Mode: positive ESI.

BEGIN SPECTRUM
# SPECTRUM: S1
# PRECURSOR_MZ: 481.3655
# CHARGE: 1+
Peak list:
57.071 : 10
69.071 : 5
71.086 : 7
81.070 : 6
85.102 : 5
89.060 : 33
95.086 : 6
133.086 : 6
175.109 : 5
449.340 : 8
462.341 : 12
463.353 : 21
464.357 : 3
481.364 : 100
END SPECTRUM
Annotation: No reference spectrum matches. No confident formula. Fragments with one fitting formula: 95.086 C7H11+, 89.060 C4H9O2+, 85.102 C6H13+, 81.070 C6H9+, 71.086 C5H11+, 69.071 C5H9+. Often a marker: 89.060 (polyethylene glycol unit); isomers are possible. Retention time: 8.3 min.

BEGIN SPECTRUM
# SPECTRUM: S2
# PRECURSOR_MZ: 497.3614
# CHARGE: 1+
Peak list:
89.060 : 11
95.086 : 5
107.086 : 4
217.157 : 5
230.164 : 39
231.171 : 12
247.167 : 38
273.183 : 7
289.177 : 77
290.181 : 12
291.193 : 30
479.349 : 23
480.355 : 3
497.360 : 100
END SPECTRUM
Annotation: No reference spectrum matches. No confident formula. Fragments with one fitting formula: 107.086 C8H11+, 95.086 C7H11+, 89.060 C4H9O2+. Retention time: 8.3 min.

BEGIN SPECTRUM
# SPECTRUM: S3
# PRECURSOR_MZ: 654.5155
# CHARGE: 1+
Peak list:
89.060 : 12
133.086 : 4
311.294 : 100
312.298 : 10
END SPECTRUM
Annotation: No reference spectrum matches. No confident formula. Fragments with one fitting formula: 89.060 C4H9O2+. Retention time: 8.3 min.

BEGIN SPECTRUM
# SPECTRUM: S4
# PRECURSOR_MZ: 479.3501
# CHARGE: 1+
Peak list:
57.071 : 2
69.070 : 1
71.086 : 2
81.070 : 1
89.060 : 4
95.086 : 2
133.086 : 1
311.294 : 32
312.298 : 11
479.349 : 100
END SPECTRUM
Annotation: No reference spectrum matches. No confident formula. Fragments with one fitting formula: 95.086 C7H11+, 89.060 C4H9O2+, 71.086 C5H11+, 57.071 C4H9+. Retention time: 8.3 min.

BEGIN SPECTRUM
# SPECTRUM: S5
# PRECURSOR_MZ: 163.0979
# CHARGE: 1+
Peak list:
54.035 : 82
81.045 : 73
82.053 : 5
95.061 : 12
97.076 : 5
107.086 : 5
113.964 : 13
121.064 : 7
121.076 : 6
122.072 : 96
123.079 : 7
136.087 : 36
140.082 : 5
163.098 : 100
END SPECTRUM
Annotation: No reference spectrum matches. No confident formula. Fragments with one fitting formula: 136.087 C7H10N3+, 122.072 C6H8N3+, 121.076 C7H9N2+, 107.086 C8H11+, 95.061 C5H7N2+, 81.045 C4H5N2+. Retention time: 8.4 min.

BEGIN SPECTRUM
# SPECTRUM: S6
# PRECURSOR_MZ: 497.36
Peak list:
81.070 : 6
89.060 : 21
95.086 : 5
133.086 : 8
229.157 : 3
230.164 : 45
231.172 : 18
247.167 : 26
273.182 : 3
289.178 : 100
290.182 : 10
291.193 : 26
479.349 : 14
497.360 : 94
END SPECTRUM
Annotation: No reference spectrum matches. No confident formula. Fragments with one fitting formula: 95.086 C7H11+, 89.060 C4H9O2+, 81.070 C6H9+. Often a marker: 89.060 (polyethylene glycol unit); isomers are possible. Retention time: 8.4 min.

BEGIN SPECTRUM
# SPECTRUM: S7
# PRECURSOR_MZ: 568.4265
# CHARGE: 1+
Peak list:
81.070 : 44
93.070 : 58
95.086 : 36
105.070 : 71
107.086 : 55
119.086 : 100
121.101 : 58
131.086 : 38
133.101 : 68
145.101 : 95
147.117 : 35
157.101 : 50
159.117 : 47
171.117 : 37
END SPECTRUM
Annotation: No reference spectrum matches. No confident formula. Fragments with one fitting formula: 171.117 C13H15+, 159.117 C12H15+, 157.101 C12H13+, 147.117 C11H15+, 145.101 C11H13+, 131.086 C10H11+, 119.086 C9H11+, 107.086 C8H11+, 105.070 C8H9+, 95.086 C7H11+, 93.070 C7H9+, 81.070 C6H9+. Retention time: 8.4 min.

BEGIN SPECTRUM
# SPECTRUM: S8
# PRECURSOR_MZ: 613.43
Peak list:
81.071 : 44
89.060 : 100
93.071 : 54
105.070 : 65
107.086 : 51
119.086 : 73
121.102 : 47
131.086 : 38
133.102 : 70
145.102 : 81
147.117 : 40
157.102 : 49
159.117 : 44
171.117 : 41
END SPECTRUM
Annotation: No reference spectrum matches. No confident formula. Fragments with one fitting formula: 171.117 C13H15+, 159.117 C12H15+, 157.102 C12H13+, 147.117 C11H15+, 145.102 C11H13+, 131.086 C10H11+, 119.086 C9H11+, 107.086 C8H11+, 105.070 C8H9+, 93.071 C7H9+, 89.060 C4H9O2+, 81.071 C6H9+. Often a marker: 89.060 (polyethylene glycol unit); isomers are possible. Retention time: 8.4 min.

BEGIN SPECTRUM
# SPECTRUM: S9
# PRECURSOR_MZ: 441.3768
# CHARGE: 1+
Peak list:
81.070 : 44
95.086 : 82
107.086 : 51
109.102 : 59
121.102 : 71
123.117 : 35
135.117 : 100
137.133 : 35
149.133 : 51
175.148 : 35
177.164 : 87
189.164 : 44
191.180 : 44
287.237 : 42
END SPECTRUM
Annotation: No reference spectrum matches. No confident formula. Fragments with one fitting formula: 149.133 C11H17+, 137.133 C10H17+, 123.117 C9H15+, 109.102 C8H13+, 107.086 C8H11+, 95.086 C7H11+, 81.070 C6H9+. Retention time: 8.4 min.

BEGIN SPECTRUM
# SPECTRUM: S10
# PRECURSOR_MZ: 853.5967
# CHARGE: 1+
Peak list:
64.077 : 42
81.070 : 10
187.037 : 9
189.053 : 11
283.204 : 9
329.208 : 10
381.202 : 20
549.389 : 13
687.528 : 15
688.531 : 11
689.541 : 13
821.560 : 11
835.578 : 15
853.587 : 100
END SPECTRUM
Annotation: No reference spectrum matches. No confident formula. Fragments with one fitting formula: 81.070 C6H9+. Retention time: 8.4 min.

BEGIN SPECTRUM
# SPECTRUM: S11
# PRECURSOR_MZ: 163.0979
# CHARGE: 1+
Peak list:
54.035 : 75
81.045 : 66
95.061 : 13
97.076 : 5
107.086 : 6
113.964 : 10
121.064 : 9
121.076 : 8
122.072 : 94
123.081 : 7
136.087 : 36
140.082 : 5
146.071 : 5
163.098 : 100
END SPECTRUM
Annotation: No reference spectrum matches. No confident formula. Fragments with one fitting formula: 146.071 C8H8N3+, 136.087 C7H10N3+, 123.081 C8H11O+, 122.072 C6H8N3+, 121.076 C7H9N2+, 107.086 C8H11+, 95.061 C5H7N2+, 81.045 C4H5N2+. Retention time: 8.4 min.

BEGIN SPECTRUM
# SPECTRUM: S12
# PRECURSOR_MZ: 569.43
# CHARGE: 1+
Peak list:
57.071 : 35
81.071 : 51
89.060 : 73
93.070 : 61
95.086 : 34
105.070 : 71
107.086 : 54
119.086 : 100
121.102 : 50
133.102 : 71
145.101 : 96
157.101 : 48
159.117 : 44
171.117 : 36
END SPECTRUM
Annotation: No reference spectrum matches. No confident formula. Fragments with one fitting formula: 171.117 C13H15+, 159.117 C12H15+, 157.101 C12H13+, 145.101 C11H13+, 119.086 C9H11+, 107.086 C8H11+, 105.070 C8H9+, 95.086 C7H11+, 93.070 C7H9+, 89.060 C4H9O2+, 81.071 C6H9+. Often a marker: 89.060 (polyethylene glycol unit); isomers are possible. Retention time: 8.5 min.

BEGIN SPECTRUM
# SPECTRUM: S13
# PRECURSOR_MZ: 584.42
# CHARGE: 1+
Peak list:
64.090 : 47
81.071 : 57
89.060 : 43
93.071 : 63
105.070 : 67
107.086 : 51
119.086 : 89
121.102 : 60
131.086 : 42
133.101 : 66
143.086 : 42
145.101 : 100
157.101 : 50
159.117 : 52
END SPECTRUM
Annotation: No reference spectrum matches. No confident formula. Fragments with one fitting formula: 159.117 C12H15+, 157.101 C12H13+, 145.101 C11H13+, 143.086 C11H11+, 131.086 C10H11+, 119.086 C9H11+, 107.086 C8H11+, 105.070 C8H9+, 93.071 C7H9+, 89.060 C4H9O2+, 81.071 C6H9+. Often a marker: 89.060 (polyethylene glycol unit); isomers are possible. Retention time: 8.5 min.

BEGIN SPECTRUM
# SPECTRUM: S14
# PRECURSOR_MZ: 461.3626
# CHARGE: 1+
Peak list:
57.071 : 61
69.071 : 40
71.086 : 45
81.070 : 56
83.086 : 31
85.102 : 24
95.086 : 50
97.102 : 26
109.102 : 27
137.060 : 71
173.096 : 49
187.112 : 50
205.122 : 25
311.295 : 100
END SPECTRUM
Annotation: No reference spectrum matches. No confident formula. Fragments with one fitting formula: 109.102 C8H13+, 97.102 C7H13+, 95.086 C7H11+, 85.102 C6H13+, 83.086 C6H11+, 81.070 C6H9+, 71.086 C5H11+, 69.071 C5H9+. Retention time: 8.5 min.

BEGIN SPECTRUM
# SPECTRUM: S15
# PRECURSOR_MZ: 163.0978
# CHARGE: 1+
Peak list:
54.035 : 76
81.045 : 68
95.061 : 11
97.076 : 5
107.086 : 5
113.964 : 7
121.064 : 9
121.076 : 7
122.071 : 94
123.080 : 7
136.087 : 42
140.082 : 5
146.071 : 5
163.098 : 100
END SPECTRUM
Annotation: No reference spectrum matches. No confident formula. Fragments with one fitting formula: 146.071 C8H8N3+, 136.087 C7H10N3+, 123.080 C8H11O+, 122.071 C6H8N3+, 121.076 C7H9N2+, 107.086 C8H11+, 95.061 C5H7N2+, 81.045 C4H5N2+. Retention time: 8.5 min.

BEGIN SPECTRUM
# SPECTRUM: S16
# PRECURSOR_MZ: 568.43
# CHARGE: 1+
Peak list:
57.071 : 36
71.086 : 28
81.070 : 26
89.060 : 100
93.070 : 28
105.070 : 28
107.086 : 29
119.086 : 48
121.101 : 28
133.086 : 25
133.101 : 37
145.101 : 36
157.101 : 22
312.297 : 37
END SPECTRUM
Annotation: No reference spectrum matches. No confident formula. Fragments with one fitting formula: 157.101 C12H13+, 145.101 C11H13+, 119.086 C9H11+, 107.086 C8H11+, 105.070 C8H9+, 93.070 C7H9+, 89.060 C4H9O2+, 81.070 C6H9+, 71.086 C5H11+. Often a marker: 89.060 (polyethylene glycol unit); isomers are possible. Retention time: 8.5 min.

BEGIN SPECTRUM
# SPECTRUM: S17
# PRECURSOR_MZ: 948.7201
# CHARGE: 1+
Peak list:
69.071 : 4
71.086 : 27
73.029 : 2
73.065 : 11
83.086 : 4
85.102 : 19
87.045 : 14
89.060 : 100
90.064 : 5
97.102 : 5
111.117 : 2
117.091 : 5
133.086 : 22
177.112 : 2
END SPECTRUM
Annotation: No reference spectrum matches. No confident formula. Fragments with one fitting formula: 117.091 C6H13O2+, 89.060 C4H9O2+, 87.045 C4H7O2+, 85.102 C6H13+, 73.065 C4H9O+, 71.086 C5H11+. Often a marker: 89.060 (polyethylene glycol unit); isomers are possible. Retention time: 8.6 min.

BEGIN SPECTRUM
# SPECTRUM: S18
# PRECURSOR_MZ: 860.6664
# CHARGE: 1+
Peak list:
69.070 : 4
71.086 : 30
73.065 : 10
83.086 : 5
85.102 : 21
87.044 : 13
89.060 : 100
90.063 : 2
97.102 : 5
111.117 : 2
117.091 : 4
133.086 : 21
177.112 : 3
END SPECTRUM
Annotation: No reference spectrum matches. No confident formula. Fragments with one fitting formula: 97.102 C7H13+, 89.060 C4H9O2+, 87.044 C4H7O2+, 85.102 C6H13+, 73.065 C4H9O+, 71.086 C5H11+. Often a marker: 89.060 (polyethylene glycol unit); isomers are possible. Retention time: 8.6 min.

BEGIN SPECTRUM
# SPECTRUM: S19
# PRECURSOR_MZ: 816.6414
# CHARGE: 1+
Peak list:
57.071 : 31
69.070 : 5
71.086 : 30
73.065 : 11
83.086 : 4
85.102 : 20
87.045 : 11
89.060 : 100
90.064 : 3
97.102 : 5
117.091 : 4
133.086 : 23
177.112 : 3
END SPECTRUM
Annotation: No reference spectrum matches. No confident formula. Fragments with one fitting formula: 89.060 C4H9O2+, 87.045 C4H7O2+, 85.102 C6H13+, 73.065 C4H9O+, 71.086 C5H11+, 69.070 C5H9+. Often a marker: 89.060 (polyethylene glycol unit); isomers are possible. Retention time: 8.6 min.

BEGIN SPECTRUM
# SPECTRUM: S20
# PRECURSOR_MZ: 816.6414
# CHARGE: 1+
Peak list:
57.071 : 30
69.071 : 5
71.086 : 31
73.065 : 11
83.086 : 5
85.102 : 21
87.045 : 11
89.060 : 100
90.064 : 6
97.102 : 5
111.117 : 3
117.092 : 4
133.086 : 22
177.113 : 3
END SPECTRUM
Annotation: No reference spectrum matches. No confident formula. Fragments with one fitting formula: 97.102 C7H13+, 89.060 C4H9O2+, 87.045 C4H7O2+, 85.102 C6H13+, 73.065 C4H9O+, 71.086 C5H11+. Often a marker: 89.060 (polyethylene glycol unit); isomers are possible. Retention time: 8.6 min.

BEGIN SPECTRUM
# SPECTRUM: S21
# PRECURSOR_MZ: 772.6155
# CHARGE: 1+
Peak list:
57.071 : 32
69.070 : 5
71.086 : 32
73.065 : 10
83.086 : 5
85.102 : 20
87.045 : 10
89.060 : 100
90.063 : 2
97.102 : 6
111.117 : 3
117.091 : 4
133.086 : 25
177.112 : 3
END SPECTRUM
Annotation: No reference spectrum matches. No confident formula. Fragments with one fitting formula: 97.102 C7H13+, 89.060 C4H9O2+, 87.045 C4H7O2+, 85.102 C6H13+, 73.065 C4H9O+, 71.086 C5H11+. Often a marker: 89.060 (polyethylene glycol unit); isomers are possible. Retention time: 8.6 min.

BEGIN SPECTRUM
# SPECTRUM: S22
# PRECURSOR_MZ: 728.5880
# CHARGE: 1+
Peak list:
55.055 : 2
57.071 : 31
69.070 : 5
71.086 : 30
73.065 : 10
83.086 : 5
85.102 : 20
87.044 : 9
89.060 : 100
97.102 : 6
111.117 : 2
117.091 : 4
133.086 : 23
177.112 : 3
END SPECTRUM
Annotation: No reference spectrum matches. No confident formula. Fragments with one fitting formula: 97.102 C7H13+, 89.060 C4H9O2+, 87.044 C4H7O2+, 85.102 C6H13+, 73.065 C4H9O+, 71.086 C5H11+, 57.071 C4H9+. Often a marker: 89.060 (polyethylene glycol unit); isomers are possible. Retention time: 8.6 min.

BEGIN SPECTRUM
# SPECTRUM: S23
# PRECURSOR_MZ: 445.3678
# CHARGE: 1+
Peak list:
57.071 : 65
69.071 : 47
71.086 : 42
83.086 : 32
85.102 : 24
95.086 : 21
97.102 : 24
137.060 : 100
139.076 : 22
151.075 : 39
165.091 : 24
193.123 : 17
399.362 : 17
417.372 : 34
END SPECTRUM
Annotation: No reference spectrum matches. No confident formula. Fragments with one fitting formula: 97.102 C7H13+, 95.086 C7H11+, 85.102 C6H13+, 83.086 C6H11+, 71.086 C5H11+, 69.071 C5H9+. Retention time: 8.6 min.

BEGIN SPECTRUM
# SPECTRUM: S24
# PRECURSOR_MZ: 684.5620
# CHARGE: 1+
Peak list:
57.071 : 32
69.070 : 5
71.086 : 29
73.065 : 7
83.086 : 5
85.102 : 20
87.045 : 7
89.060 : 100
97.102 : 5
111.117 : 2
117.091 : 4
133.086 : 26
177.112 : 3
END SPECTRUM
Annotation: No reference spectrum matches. No confident formula. Fragments with one fitting formula: 89.060 C4H9O2+, 87.045 C4H7O2+, 85.102 C6H13+, 73.065 C4H9O+, 71.086 C5H11+, 57.071 C4H9+. Often a marker: 89.060 (polyethylene glycol unit); isomers are possible. Retention time: 8.6 min.

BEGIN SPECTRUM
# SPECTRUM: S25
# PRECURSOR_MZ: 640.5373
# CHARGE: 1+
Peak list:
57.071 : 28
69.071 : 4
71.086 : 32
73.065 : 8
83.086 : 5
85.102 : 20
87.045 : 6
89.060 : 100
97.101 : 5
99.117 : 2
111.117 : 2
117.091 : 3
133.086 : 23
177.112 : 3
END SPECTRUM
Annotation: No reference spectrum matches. No confident formula. Fragments with one fitting formula: 97.101 C7H13+, 89.060 C4H9O2+, 87.045 C4H7O2+, 85.102 C6H13+, 83.086 C6H11+, 73.065 C4H9O+, 71.086 C5H11+. Often a marker: 89.060 (polyethylene glycol unit); isomers are possible. Retention time: 8.6 min.

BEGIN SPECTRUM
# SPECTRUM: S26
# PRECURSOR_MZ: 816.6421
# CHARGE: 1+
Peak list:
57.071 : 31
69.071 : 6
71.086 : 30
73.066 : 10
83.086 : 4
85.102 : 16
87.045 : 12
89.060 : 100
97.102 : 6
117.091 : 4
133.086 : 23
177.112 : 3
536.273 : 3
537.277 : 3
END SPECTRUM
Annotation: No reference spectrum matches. No confident formula. Fragments with one fitting formula: 97.102 C7H13+, 89.060 C4H9O2+, 87.045 C4H7O2+, 85.102 C6H13+, 73.066 C4H9O+, 71.086 C5H11+, 69.071 C5H9+. Often a marker: 89.060 (polyethylene glycol unit); isomers are possible. Retention time: 8.7 min.

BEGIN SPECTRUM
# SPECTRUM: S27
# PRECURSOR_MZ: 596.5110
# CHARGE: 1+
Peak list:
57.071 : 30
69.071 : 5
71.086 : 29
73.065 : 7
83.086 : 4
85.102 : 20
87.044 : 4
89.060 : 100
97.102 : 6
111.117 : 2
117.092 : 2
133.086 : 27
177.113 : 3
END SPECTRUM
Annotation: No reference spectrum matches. No confident formula. Fragments with one fitting formula: 97.102 C7H13+, 89.060 C4H9O2+, 85.102 C6H13+, 73.065 C4H9O+, 71.086 C5H11+. Often a marker: 89.060 (polyethylene glycol unit); isomers are possible. Retention time: 8.7 min.

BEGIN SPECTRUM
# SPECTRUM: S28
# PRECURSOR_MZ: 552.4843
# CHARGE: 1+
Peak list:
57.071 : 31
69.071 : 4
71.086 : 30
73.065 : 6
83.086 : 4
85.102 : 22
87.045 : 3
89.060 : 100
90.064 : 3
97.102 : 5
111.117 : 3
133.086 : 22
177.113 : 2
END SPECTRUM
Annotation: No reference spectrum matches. No confident formula. Fragments with one fitting formula: 89.060 C4H9O2+, 85.102 C6H13+, 73.065 C4H9O+, 71.086 C5H11+. Often a marker: 89.060 (polyethylene glycol unit); isomers are possible. Retention time: 8.7 min.

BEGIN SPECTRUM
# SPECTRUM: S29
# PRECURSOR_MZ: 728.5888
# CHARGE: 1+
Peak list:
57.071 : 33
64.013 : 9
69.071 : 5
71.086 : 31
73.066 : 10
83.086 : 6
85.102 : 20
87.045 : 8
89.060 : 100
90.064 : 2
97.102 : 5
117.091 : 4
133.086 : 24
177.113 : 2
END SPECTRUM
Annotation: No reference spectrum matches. No confident formula. Fragments with one fitting formula: 97.102 C7H13+, 89.060 C4H9O2+, 87.045 C4H7O2+, 85.102 C6H13+, 83.086 C6H11+, 73.066 C4H9O+, 71.086 C5H11+. Often a marker: 89.060 (polyethylene glycol unit); isomers are possible. Retention time: 8.7 min.

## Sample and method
Sample origin: Euphorbiaceae
Instrument: Q-Exactive Plus
Study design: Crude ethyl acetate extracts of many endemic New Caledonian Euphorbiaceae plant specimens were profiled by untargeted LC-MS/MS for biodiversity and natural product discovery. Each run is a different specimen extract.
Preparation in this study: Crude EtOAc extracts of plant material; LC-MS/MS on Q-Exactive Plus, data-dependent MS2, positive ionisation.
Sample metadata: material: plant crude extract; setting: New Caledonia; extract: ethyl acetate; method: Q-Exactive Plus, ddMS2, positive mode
Project: New Caledonian Euphorbiaceae part2
Repository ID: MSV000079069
